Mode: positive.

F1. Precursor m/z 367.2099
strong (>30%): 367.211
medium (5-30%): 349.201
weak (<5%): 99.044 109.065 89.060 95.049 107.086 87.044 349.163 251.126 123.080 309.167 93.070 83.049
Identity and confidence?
Ion formula probably C18H32NaO6+. RT = 130 s.
Peak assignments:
367.211 C18H32NaO6+ precursor
349.201 C18H30NaO5+ (H2O lost)
309.167 C15H26NaO5+ (C3H6O lost)
251.126 C12H20NaO4+
123.080 C8H11O+
109.065 C7H9O+
107.086 C8H11+
99.044 C5H7O2+
95.049 C6H7O+
93.070 C7H9+
89.060 C4H9O2+
87.044 C4H7O2+
83.049 C5H7O+

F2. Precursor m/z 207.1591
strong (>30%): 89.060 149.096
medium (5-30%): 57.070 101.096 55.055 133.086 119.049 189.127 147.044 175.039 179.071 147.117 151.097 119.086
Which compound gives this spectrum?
[M+H]+ of C10H22O4, probably Triethylene glycol monobutyl ether, CCCCOCCOCCOCCO. Class: Organooxygen compounds. RT = 139 s.
Structure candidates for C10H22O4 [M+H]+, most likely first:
Triethylene glycol monobutyl ether, CCCCOCCOCCOCCO: 80%
other: 20%
Peak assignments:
151.097 C6H15O4+ (piece *OCCOCCOCCO)
133.086 C6H13O3+ (piece *CCOCCOCCO)
119.086 C9H11+ (CH12O4 lost)
101.096 C6H13O+ (piece *CCOCCCC)
89.060 C4H9O2+ (piece *CCOCCO)
57.070 C4H9+ (piece *CCCC)
55.055 C4H7+

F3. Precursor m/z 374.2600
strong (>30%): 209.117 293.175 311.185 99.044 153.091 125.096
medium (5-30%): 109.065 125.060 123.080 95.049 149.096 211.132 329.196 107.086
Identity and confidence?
Small ions: 107.086 C8H11+. RT = 138 s

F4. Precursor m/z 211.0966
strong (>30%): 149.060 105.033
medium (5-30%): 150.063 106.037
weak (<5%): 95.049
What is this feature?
[M+H]+ of C11H14O4; a weak lead is 2-(2-Hydroxyethoxy)ethyl benzoate, O=C(OCCOCCO)c1ccccc1 or something close to it. Class: Benzene and substituted derivatives. RT = 142 s.
Structure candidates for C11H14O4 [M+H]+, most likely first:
2-(2-Hydroxyethoxy)ethyl benzoate, O=C(OCCOCCO)c1ccccc1: 44%
other: 56%
Peak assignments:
149.060 C9H9O2+ (C2H6O2 lost)
105.033 C7H5O+

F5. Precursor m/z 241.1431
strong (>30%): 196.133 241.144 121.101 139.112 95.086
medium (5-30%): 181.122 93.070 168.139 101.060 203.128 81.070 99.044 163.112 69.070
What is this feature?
Ion formula probably C13H21O4+. RT = 143 s.
Structure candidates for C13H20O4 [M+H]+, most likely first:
bis(prop-2-enyl) heptanedioate, C=CCOC(=O)CCCCCC(=O)OCC=C: 4%
C#CCOC(=O)CCCCCCCCC(=O)O (in silico): 3%
9-acetyloxynona-2,7-dienyl acetate, CC(=O)OCC=CCCCC=CCOC(C)=O: 3%
other: 90%
Peak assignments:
241.144 C13H21O4+ precursor
203.128 C10H19O4+ (C3H2 lost)
181.122 C11H17O2+ (C2H4O2 lost)
163.112 C11H15O+ (C2H6O3 lost)
139.112 C9H15O+
101.060 C5H9O2+
99.044 C5H7O2+
95.086 C7H11+
93.070 C7H9+
81.070 C6H9+
69.070 C5H9+

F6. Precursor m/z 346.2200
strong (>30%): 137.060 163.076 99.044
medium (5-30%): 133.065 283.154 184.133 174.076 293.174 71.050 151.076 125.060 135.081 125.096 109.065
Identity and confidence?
C17H32NO6+; most likely C17H28O6 as [M+NH4]+. No structure assigned. RT = 133 s.
Peak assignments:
293.174 C17H25O4+ (2 H2O + NH3 lost)
283.154 C15H23O5+ (C2H9NO lost)
184.133 C10H18NO2+
174.076 C7H12NO4+
163.076 C10H11O2+
151.076 C9H11O2+
137.060 C8H9O2+
135.081 C9H11O+
133.065 C9H9O+
125.096 C8H13O+
125.060 C7H9O2+
109.065 C7H9O+
99.044 C5H7O2+
71.050 C4H7O+

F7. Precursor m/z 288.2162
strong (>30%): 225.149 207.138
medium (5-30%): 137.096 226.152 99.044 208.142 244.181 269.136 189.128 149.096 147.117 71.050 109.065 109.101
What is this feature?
C15H30NO4+; most likely C15H26O4 as [M+NH4]+. No structure assigned. RT = 137 s.
Peak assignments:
225.149 C13H21O3+ (C2H9NO lost)
207.138 C13H19O2+ (C2H11NO2 lost)
189.128 C13H17O+ (C2H13NO3 lost)
149.096 C10H13O+
147.117 C11H15+
137.096 C9H13O+
109.101 C8H13+
109.065 C7H9O+
99.044 C5H7O2+
71.050 C4H7O+

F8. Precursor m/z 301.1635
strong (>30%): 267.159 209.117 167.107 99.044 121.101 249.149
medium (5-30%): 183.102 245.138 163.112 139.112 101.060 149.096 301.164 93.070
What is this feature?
Composition C15H25O6+; not identified further. RT = 132 s.
Peak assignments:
301.164 C15H25O6+ precursor
245.138 C12H21O5+ (C3H4O lost)
209.117 C12H17O3+ (C3H8O3 lost)
183.102 C10H15O3+
167.107 C10H15O2+
163.112 C11H15O+
149.096 C10H13O+
139.112 C9H15O+
101.060 C5H9O2+
99.044 C5H7O2+
93.070 C7H9+

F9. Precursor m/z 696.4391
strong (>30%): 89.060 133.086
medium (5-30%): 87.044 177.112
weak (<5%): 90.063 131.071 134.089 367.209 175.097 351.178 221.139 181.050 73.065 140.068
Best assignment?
[M+NH4]+ of C30H62O16, probably HO-PEG15-OH, OCCOCCOCCOCCOCCOCCOCCOCCOCCOCCOCCOCCOCCOCCOCCO. Class: Organooxygen compounds. RT = 132 s.
Structure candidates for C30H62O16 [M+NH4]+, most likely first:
HO-PEG15-OH, OCCOCCOCCOCCOCCOCCOCCOCCOCCOCCOCCOCCOCCOCCOCCO: 89%
other: 11%
Peak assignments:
177.112 C8H17O4+ (piece *CCOCCOCCOCCO)
133.086 C6H13O3+ (piece *CCOCCOCCO)
89.060 C4H9O2+ (piece *CCOCCO)
87.044 C4H7O2+

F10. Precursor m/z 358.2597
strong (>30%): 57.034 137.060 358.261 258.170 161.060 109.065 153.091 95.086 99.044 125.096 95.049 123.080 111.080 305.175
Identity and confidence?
Ion formula probably C19H36NO5+. This scan alone may not settle the call. RT = 140 s.
Peak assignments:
358.261 C19H36NO5+ precursor
258.170 C13H24NO4+
161.060 C10H9O2+
153.091 C9H13O2+
137.060 C8H9O2+
125.096 C8H13O+
123.080 C8H11O+
111.080 C7H11O+
109.065 C7H9O+
99.044 C5H7O2+
95.086 C7H11+
95.049 C6H7O+
57.034 C3H5O+

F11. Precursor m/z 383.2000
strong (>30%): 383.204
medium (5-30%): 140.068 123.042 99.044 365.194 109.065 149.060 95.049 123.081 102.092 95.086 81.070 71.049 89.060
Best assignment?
Small ions: 123.081 C8H11O+, 95.086 C7H11+, 89.060 C4H9O2+, 81.070 C6H9+, 71.049 C4H7O+. Commonly read as 89.060 (polyethylene glycol unit), though other structures fit. RT = 138 s

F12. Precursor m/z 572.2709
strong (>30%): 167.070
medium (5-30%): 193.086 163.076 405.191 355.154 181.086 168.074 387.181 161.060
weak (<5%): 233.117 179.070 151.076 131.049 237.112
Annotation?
[M+NH4]+ of C27H38O12; a weak lead is Ssioriside, COc1cc(CC(CO)C(COC2OCC(O)C(O)C2O)Cc2cc(OC)c(O)c(OC)c2)cc(OC)c1O or something close to it. Class: Lignan glycosides. RT = 129 s.
Structure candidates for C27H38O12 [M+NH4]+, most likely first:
Ssioriside, COc1cc(CC(CO)C(COC2OCC(O)C(O)C2O)Cc2cc(OC)c(O)c(OC)c2)cc(OC)c1O: 69%
other: 31%
Peak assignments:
405.191 C22H29O7+
233.117 C14H17O3+
193.086 C11H13O3+
181.086 C10H13O3+
179.070 C10H11O3+
167.070 C9H11O3+
163.076 C10H11O2+
161.060 C10H9O2+
151.076 C9H11O2+
131.049 C9H7O+

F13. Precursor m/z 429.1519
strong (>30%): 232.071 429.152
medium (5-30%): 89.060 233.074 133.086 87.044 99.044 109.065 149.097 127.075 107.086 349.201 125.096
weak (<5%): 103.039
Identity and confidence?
C21H26NaO8+; most likely C21H26O8 as [M+Na]+. No structure assigned. RT = 136 s.
Structure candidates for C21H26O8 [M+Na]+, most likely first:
COc1cc(C(O)C(CO)Oc2c(OC)cc(C=CCO)cc2OC)ccc1O: 47%
other: 53%
Peak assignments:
429.152 C21H26NaO8+ precursor
232.071 C11H13NaO4+•
149.097 C10H13O+
133.086 C6H13O3+
127.075 C7H11O2+
125.096 C8H13O+
109.065 C7H9O+
107.086 C8H11+
103.039 C4H7O3+
99.044 C5H7O2+
89.060 C4H9O2+
87.044 C4H7O2+

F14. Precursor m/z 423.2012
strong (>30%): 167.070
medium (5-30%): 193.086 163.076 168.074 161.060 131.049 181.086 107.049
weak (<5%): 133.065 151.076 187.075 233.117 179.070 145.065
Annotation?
[M+H]+ of C22H30O8; best candidate, uncertain: 5,5'-Dimethoxysecoisolariciresinol, COc1cc(CC(CO)C(CO)Cc2cc(OC)c(O)c(OC)c2)cc(OC)c1O. Class: Dibenzylbutane lignans. RT = 129 s.
Structure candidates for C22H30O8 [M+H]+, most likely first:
5,5'-Dimethoxysecoisolariciresinol, COc1cc(CC(CO)C(CO)Cc2cc(OC)c(O)c(OC)c2)cc(OC)c1O: 56%
COc1cc(CC(O)C(O)CC(O)CCc2cc(OC)c(O)c(OC)c2)ccc1O: 4%
other: 40%
Peak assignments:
193.086 C11H13O3+
181.086 C10H13O3+
167.070 C9H11O3+
163.076 C10H11O2+
161.060 C10H9O2+
133.065 C9H9O+
131.049 C9H7O+
107.049 C7H7O+

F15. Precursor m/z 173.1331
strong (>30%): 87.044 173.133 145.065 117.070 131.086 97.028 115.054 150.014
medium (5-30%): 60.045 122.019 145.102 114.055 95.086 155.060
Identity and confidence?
Composition C13H17+; not identified further. Much of the strong signal is not assigned to this ion. RT = 130 s

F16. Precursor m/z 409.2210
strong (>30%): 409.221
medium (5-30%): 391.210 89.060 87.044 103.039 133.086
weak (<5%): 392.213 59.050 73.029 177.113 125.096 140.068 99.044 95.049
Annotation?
C20H34NaO7+; most likely C20H34O7 as [M+Na]+. No structure assigned. RT = 135 s.
Peak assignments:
409.221 C20H34NaO7+ precursor
391.210 C20H32NaO6+ (H2O lost)
177.113 C8H17O4+
133.086 C6H13O3+
125.096 C8H13O+
103.039 C4H7O3+
99.044 C5H7O2+
95.049 C6H7O+
89.060 C4H9O2+
87.044 C4H7O2+
73.029 C3H5O2+
59.050 C3H7O+

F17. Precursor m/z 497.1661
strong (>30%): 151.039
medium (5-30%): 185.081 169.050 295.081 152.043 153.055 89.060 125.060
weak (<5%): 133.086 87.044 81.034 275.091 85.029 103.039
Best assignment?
[M+H]+ of C23H28O12; a weak lead is COc1cc(C(=O)OCC2OC(Oc3cc(OC)c(OC)c(OC)c3)C(O)C(O)C2O)ccc1O or something close to it. Class: Tannins. RT = 142 s.
Structure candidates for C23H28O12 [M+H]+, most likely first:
COc1cc(C(=O)OCC2OC(Oc3cc(OC)c(OC)c(OC)c3)C(O)C(O)C2O)ccc1O: 52%
other: 48%
Peak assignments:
295.081 C14H15O7+
185.081 C9H13O4+
169.050 C8H9O4+
153.055 C8H9O3+
151.039 C8H7O3+
133.086 C6H13O3+
125.060 C7H9O2+
89.060 C4H9O2+

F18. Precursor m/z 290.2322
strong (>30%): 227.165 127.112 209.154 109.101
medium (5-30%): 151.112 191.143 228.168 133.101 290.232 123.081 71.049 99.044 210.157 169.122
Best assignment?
C15H32NO4+; most likely C15H28O4 as [M+NH4]+. No structure assigned. RT = 127 s.
Peak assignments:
290.232 C15H32NO4+ precursor
227.165 C13H23O3+ (C2H9NO lost)
209.154 C13H21O2+ (C2H11NO2 lost)
191.143 C13H19O+ (C2H13NO3 lost)
151.112 C10H15O+
133.101 C10H13+
127.112 C8H15O+
123.081 C8H11O+
109.101 C8H13+
99.044 C5H7O2+
71.049 C4H7O+

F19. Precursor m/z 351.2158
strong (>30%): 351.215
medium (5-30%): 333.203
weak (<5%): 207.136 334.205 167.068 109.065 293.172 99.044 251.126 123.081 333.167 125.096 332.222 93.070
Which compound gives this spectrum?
Ion formula probably C20H31O5+. This scan alone may not settle the call. RT = 144 s

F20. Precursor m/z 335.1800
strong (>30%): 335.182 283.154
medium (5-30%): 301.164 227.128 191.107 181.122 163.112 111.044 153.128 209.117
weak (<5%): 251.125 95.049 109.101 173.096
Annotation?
Small ions: 109.101 C8H13+. RT = 138 s

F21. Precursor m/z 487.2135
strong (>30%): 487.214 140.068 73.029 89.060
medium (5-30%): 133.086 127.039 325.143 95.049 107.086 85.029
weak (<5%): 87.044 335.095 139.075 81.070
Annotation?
Ion formula probably C21H36NaO11+. This scan alone may not settle the call. RT = 127 s.
Peak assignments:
487.214 C21H36NaO11+ precursor
335.095 C11H20NaO10+
139.075 C8H11O2+
133.086 C6H13O3+
127.039 C6H7O3+
107.086 C8H11+
95.049 C6H7O+
89.060 C4H9O2+
87.044 C4H7O2+
85.029 C4H5O2+
81.070 C6H9+
73.029 C3H5O2+

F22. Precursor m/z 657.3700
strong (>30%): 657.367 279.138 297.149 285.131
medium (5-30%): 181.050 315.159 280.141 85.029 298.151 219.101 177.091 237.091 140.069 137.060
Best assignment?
[M+Na]+ of C28H58O15; best candidate, uncertain: HO-PEG14-OH, OCCOCCOCCOCCOCCOCCOCCOCCOCCOCCOCCOCCOCCOCCO. This scan alone may not settle the call. RT = 129 s.
Structure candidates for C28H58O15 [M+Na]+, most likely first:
HO-PEG14-OH, OCCOCCOCCOCCOCCOCCOCCOCCOCCOCCOCCOCCOCCOCCO: 70%
other: 30%
Peak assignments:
657.367 C28H58NaO15+ precursor
315.159 C19H23O4+
297.149 C19H21O3+
279.138 C19H19O2+
237.091 C16H13O2+
219.101 C13H15O3+
181.050 C9H9O4+
177.091 C11H13O2+
137.060 C8H9O2+
85.029 C4H5O2+

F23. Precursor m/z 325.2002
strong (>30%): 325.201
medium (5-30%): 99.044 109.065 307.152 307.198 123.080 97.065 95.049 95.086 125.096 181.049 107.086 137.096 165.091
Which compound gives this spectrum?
C18H29O5+; most likely C18H28O5 as [M+H]+. No structure assigned. RT = 131 s.
Peak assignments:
325.201 C18H29O5+ precursor
181.049 C9H9O4+
165.091 C10H13O2+
137.096 C9H13O+
125.096 C8H13O+
123.080 C8H11O+
109.065 C7H9O+
107.086 C8H11+
99.044 C5H7O2+
97.065 C6H9O+
95.086 C7H11+
95.049 C6H7O+

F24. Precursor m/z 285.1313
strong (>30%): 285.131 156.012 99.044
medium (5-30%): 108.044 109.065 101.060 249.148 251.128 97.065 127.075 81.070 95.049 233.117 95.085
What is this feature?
Small ions: 95.085 C7H11+, 81.070 C6H9+. RT = 126 s

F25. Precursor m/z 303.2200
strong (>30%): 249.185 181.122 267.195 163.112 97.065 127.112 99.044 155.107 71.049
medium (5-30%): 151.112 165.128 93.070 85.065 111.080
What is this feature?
Small ions: 93.070 C7H9+, 85.065 C5H9O+, 71.049 C4H7O+. RT = 141 s

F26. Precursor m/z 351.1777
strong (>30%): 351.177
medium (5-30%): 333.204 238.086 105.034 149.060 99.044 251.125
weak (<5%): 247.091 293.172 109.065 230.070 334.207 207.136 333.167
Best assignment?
C17H28NaO6+; most likely C17H28O6 as [M+Na]+. No structure assigned. RT = 143 s.
Peak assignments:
351.177 C17H28NaO6+ precursor
333.167 C17H26NaO5+ (H2O lost)
293.172 C15H26NaO4+ (C2H2O2 lost)
251.125 C12H20NaO4+
207.136 C11H20NaO2+
149.060 C9H9O2+
109.065 C7H9O+
105.034 C7H5O+
99.044 C5H7O2+

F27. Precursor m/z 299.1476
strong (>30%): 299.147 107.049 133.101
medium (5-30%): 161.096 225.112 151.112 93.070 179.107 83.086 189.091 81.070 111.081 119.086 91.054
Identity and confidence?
Mass differences fit C6H12O6 to 119.086. Small ions: 133.101 C10H13+, 119.086 C9H11+, 93.070 C7H9+, 91.054 C7H7+, 83.086 C6H11+, 81.070 C6H9+. Commonly read as 91.054 (benzyl or tropylium), though other structures fit. RT = 143 s

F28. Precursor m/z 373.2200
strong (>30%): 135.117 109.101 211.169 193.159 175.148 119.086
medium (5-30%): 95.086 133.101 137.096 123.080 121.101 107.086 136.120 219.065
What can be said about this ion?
C19H33O7+; most likely C19H32O7 as [M+H]+. No structure assigned. Class: Fatty Acyls. RT = 135 s.
Structure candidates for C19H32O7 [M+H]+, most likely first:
CC1=CC(=O)CC(C)(C)C1CCC(C)OC1OC(CO)C(O)C(O)C1O: 12%
other: 88%
Peak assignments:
211.169 C13H23O2+
193.159 C13H21O+
175.148 C13H19+
137.096 C9H13O+
135.117 C10H15+
133.101 C10H13+
123.080 C8H11O+
119.086 C9H11+
109.101 C8H13+
107.086 C8H11+
95.086 C7H11+

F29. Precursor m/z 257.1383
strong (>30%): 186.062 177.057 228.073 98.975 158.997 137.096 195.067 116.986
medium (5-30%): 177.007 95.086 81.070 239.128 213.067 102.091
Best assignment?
Ion formula probably C13H21O5+. Much of the strong signal is not assigned to this ion. RT = 139 s

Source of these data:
Sample origin: Homo sapiens
Instrument: Q Exactive
Study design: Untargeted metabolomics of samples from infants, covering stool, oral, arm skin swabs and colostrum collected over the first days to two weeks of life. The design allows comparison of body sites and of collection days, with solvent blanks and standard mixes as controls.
Time: day 5
Extract: ethanol-water (9:1)
Material: arm skin swab
Method: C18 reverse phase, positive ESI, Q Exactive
